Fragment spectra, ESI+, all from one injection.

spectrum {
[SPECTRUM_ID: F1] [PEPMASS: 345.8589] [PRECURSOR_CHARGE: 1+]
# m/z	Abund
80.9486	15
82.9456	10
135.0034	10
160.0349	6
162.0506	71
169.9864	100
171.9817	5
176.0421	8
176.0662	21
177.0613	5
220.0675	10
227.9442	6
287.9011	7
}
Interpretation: Reads as inorganic or metal-containing ion. (p = 0.80). RT = 0.3 min

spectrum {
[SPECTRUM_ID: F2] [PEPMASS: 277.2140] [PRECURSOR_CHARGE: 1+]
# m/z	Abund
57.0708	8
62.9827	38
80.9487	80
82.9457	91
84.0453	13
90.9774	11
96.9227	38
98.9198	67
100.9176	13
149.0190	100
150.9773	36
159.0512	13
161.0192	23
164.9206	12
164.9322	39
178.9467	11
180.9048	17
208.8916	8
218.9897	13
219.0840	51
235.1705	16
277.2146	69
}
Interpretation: The ion is C16H30NaO2+. This ion alone may not settle the call. Much of the strong signal is not assigned to this ion. RT = 0.4 min

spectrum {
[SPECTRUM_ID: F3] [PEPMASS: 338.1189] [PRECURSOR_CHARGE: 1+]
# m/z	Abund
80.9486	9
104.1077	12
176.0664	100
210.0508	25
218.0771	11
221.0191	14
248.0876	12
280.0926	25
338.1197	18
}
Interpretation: Neutral losses: C6H10O5 to 176.0664. Fragments with one fitting formula: 104.1077 C5H14NO+. RT = 0.5 min

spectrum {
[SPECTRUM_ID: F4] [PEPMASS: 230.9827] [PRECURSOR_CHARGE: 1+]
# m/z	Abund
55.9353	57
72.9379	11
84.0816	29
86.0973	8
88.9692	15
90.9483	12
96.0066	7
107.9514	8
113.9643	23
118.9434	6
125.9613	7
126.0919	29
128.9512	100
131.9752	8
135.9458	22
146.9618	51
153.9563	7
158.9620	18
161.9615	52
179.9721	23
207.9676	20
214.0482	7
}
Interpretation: Reads as inorganic or metal-containing ion. (p = 0.80). RT = 0.7 min

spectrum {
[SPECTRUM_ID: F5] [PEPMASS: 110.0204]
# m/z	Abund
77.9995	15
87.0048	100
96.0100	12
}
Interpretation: Probably not a sample metabolite as such: magnesium adduct ion, MgC2H4N3O+. This scan alone may not settle the call. (p = 0.90). RT = 0.7 min

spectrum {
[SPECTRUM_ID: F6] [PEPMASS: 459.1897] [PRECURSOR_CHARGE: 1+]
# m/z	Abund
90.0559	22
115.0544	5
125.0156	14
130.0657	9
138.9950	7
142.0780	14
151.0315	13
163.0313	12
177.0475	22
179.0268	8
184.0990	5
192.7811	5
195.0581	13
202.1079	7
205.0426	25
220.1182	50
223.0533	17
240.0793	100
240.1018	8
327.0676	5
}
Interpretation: Fragments with one fitting formula: 130.0657 C9H8N+, 90.0559 C3H8NO2+. RT = 0.8 min

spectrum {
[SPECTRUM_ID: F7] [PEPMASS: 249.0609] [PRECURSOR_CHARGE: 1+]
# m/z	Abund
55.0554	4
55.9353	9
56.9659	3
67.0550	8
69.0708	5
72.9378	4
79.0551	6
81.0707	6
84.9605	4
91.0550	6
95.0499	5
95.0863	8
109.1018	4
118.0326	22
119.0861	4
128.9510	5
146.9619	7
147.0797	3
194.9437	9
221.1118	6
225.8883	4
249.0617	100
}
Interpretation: Fragments with one fitting formula: 69.0708 C5H9+. RT = 0.8 min

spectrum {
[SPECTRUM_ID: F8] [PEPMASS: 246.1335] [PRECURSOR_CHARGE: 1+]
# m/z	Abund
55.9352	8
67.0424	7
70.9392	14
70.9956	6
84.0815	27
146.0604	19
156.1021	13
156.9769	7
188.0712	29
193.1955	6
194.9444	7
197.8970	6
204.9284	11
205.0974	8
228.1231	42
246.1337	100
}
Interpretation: The ion is C11H20NO5+. This scan alone may not settle the call. RT = 1.3 min

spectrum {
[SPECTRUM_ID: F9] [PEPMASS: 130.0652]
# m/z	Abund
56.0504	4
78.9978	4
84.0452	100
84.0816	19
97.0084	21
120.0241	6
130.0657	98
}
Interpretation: Best ion formula, uncertain: C9H8N+. Much of the strong signal is not assigned to this ion. RT = 1.3 min

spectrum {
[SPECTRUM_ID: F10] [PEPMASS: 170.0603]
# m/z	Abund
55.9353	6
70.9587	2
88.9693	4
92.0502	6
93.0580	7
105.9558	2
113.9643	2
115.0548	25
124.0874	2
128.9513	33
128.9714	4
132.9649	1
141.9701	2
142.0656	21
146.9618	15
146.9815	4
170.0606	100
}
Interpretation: The ion is C11H8NO+. May be an in-source fragment. RT = 1.3 min

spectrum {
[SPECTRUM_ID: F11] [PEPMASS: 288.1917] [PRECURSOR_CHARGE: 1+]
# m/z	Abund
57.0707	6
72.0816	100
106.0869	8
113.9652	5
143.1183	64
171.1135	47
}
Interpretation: [M+H]+ of C13H25N3O4; probably Ala-Val-Val, CC(N)C(=O)NC(C(=O)NC(C(=O)O)C(C)C)C(C)C or a near isomer. Class: Polypeptides. (p = 0.71). RT = 1.7 min.
Fragment ions: 57.0707 = C4H9+; 72.0816 = C4H10N+; 106.0869 = C4H12NO2+; 143.1183 = C7H15N2O+; 171.1135 = C8H15N2O2+
Chance of each structure for C13H25N3O4 [M+H]+: Ala-Val-Val, CC(N)C(=O)NC(C(=O)NC(C(=O)O)C(C)C)C(C)C 0.71; not listed 0.29

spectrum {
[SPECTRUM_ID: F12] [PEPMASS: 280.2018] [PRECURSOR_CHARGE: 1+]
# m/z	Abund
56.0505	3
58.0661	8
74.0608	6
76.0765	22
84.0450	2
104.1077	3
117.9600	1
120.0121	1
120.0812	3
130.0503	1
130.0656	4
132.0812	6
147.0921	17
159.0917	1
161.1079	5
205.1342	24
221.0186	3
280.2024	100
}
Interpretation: Candidate ion formulas, none certain: C15H26N3O2+ (score 0.52, explains 84%). Under C15H26N3O2+: fragment formulas: 205.1342 C12H17N2O+, 161.1079 C10H13N2+, 147.0921 C9H11N2+, 132.0812 C9H10N+, 130.0656 C9H8N+, 120.0812 C8H10N+, 104.1077 C5H14NO+, 84.0450 C4H6NO+, 76.0765 C3H10NO+, 74.0608 C3H8NO+, 58.0661 C3H8N+, 56.0505 C3H6N+. RT = 2.2 min

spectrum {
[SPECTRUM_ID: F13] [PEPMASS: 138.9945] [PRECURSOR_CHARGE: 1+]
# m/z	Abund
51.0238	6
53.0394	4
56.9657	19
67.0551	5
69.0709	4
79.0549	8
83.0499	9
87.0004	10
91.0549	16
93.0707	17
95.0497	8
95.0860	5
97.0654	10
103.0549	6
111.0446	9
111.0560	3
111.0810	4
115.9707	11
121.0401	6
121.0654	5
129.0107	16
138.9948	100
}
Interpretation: Best ion formula, uncertain: C7H4ClO+. The call may need more than this one scan. RT = 2.3 min

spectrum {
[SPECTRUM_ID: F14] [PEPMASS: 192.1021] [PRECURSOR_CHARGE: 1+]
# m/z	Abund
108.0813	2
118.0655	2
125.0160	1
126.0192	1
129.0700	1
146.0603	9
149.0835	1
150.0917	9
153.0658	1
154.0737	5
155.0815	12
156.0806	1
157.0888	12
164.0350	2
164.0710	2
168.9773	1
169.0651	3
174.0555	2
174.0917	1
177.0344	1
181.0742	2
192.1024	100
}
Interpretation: The ion is C11H14NO2+. (p = 0.97). RT = 2.3 min.
Fragment ions: 108.0813 = C7H10N+ (loss of C4H4O2); 118.0655 = C8H8N+ (loss of C3H6O2); 129.0700 = C10H9+ (loss of CH5NO2); 146.0603 = C9H8NO+ (loss of C2H6O); 150.0917 = C9H12NO+ (loss of C2H2O); 157.0888 = C11H11N+•; 164.0710 = C9H10NO2+ (loss of C2H4); 174.0917 = C11H12NO+ (loss of H2O); 192.1024 = C11H14NO2+ (precursor)

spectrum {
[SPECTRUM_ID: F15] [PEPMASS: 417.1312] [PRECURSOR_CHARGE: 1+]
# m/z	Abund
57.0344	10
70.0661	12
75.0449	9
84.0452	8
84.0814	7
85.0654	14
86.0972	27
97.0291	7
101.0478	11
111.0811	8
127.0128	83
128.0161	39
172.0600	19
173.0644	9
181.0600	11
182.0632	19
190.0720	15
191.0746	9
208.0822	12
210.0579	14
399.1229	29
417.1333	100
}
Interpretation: Neutral losses: H2O to 399.1229. Fragments with one fitting formula: 111.0811 C7H11O+, 97.0291 C5H5O2+, 86.0972 C5H12N+, 85.0654 C5H9O+, 84.0814 C5H10N+, 84.0452 C4H6NO+, 75.0449 C3H7O2+, 70.0661 C4H8N+, 57.0344 C3H5O+. Commonly read as 86.0972 (leucine or isoleucine immonium), though other structures fit. RT = 2.3 min

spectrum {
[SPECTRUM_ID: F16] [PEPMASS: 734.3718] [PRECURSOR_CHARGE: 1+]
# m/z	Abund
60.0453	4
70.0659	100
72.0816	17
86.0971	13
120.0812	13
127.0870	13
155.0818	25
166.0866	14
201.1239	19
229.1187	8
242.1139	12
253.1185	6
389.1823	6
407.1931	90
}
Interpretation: Ion C34H52N7O11+, likely [M+H]+ of C34H51N7O11; structure open. Class: Carboxylic acids and derivatives. (p = 0.88). RT = 2.4 min.
Fragment ions: 60.0453 = C2H6NO+; 70.0659 = C4H8N+; 72.0816 = C4H10N+; 86.0971 = C5H12N+; 120.0812 = C8H10N+; 127.0870 = C6H11N2O+; 155.0818 = C7H11N2O2+; 166.0866 = C9H12NO2+; 201.1239 = C9H17N2O3+; 242.1139 = C8H14N6O3+•; 389.1823 = C18H29O9+; 407.1931 = C18H31O10+
Chance of each structure for C34H51N7O11 [M+H]+: CC(C)CC(NC(=O)C(N)CC(=O)O)C(=O)NC(C(=O)N1CCCC1C(=O)NCC(=O)NC(CO)C(=O)NC(Cc1ccccc1)C(=O)O)C(C)C (in silico) 0.07; CCC(C)C(NC(=O)C(N)CC(=O)O)C(=O)NC(C(=O)N1CCCC1C(=O)NCC(=O)NC(CO)C(=O)NC(Cc1ccccc1)C(=O)O)C(C)C (in silico) 0.03; not listed 0.90

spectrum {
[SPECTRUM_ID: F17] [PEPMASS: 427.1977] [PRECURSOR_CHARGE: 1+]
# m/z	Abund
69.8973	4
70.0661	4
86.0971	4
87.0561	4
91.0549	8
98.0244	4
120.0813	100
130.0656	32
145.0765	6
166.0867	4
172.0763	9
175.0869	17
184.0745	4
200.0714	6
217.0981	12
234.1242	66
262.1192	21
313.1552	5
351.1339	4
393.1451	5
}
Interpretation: [M+H]+ of C22H26N4O5; probably Asn-Phe-Phe, NC(=O)CC(N)C(=O)NC(Cc1ccccc1)C(=O)NC(Cc1ccccc1)C(=O)O or a near isomer. Class: Polypeptides. (p = 0.73). RT = 2.4 min.
Fragment ions: 70.0661 = C4H8N+; 86.0971 = C5H12N+; 87.0561 = C3H7N2O+; 91.0549 = C7H7+; 98.0244 = C4H4NO2+; 120.0813 = C8H10N+; 130.0656 = C9H8N+; 145.0765 = C9H9N2+; 166.0867 = C9H12NO2+; 172.0763 = C11H10NO+; 175.0869 = C10H11N2O+; 200.0714 = C12H10NO2+; 217.0981 = C12H13N2O2+; 234.1242 = C12H16N3O2+; 262.1192 = C13H16N3O3+
Chance of each structure for C22H26N4O5 [M+H]+: Asn-Phe-Phe, NC(=O)CC(N)C(=O)NC(Cc1ccccc1)C(=O)NC(Cc1ccccc1)C(=O)O 0.73; not listed 0.27

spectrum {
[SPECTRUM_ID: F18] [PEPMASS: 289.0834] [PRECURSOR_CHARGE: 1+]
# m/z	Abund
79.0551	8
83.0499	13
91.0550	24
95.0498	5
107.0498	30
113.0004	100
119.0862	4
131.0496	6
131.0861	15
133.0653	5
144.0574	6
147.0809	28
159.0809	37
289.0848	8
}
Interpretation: Candidate ion formulas, none certain: C12H18O6P+ (score 0.72, explains 100%); C17H14NaO3+ (score 0.10, explains 100%). If right, neutral C12H17O6P, [M+H]+. Under C12H18O6P+: assigned ions: 159.0809 C11H11O+, 147.0809 C10H11O+, 133.0653 C9H9O+, 131.0861 C10H11+, 131.0496 C9H7O+, 119.0862 C9H11+, 113.0004 CH6O4P+, 107.0498 C7H7O+, 95.0498 C6H7O+, 91.0550 C7H7+, 83.0499 C5H7O+, 79.0551 C6H7+. RT = 2.6 min

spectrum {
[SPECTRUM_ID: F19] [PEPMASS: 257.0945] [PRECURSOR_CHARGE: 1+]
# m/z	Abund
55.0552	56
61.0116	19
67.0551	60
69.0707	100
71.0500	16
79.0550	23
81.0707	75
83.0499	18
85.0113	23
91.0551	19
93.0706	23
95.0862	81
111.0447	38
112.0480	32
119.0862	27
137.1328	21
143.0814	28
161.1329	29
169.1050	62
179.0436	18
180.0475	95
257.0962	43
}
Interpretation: Fragments with one fitting formula: 161.1329 C12H17+, 137.1328 C10H17+, 119.0862 C9H11+, 111.0447 C6H7O2+, 95.0862 C7H11+, 93.0706 C7H9+, 91.0551 C7H7+, 83.0499 C5H7O+, 81.0707 C6H9+, 79.0550 C6H7+, 71.0500 C4H7O+, 69.0707 C5H9+, 67.0551 C5H7+, 55.0552 C4H7+. Commonly read as 91.0551 (benzyl or tropylium), though other structures fit. RT = 2.6 min

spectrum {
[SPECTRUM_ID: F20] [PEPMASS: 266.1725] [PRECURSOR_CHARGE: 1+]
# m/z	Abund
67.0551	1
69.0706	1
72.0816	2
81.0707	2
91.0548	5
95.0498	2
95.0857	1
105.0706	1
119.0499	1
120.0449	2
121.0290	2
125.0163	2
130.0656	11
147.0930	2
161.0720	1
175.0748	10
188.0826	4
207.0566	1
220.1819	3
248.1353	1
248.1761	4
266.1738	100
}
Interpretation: Best ion formula, uncertain: C13H25NNaO3+. This ion alone may not settle the call. RT = 2.6 min

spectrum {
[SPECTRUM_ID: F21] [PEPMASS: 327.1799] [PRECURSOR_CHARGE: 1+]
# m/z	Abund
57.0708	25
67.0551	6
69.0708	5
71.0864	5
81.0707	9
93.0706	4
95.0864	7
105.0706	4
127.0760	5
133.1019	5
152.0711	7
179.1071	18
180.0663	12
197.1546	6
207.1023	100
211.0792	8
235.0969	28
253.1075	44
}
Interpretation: Ion C17H27O6+, likely [M+H]+ of C17H26O6; structure open. (p = 0.80). RT = 2.8 min.
Fragment ions: 57.0708 = C4H9+; 67.0551 = C5H7+; 69.0708 = C5H9+; 71.0864 = C5H11+; 81.0707 = C6H9+; 93.0706 = C7H9+; 95.0864 = C7H11+; 105.0706 = C8H9+; 127.0760 = C7H11O2+; 133.1019 = C10H13+; 179.1071 = C11H15O2+; 197.1546 = C12H21O2+; 207.1023 = C12H15O3+; 253.1075 = C13H17O5+ (loss of C4H10O)

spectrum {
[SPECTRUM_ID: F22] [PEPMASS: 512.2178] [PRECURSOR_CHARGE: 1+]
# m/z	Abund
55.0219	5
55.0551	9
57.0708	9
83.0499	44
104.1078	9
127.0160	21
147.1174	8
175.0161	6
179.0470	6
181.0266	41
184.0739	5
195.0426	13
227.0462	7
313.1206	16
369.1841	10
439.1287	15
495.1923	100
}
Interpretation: Fragments with one fitting formula: 147.1174 C11H15+, 104.1078 C5H14NO+, 83.0499 C5H7O+, 57.0708 C4H9+, 55.0551 C4H7+. RT = 2.9 min

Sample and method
Organism or sample type: Mus musculus
MS platform: Q Exactive Plus
Latitude and longitude as deposited: 35.19 N, 97.44 W
Extract: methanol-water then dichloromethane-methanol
Health: influenza
Treatment: influenza A virus infection
Material: plasma
Method: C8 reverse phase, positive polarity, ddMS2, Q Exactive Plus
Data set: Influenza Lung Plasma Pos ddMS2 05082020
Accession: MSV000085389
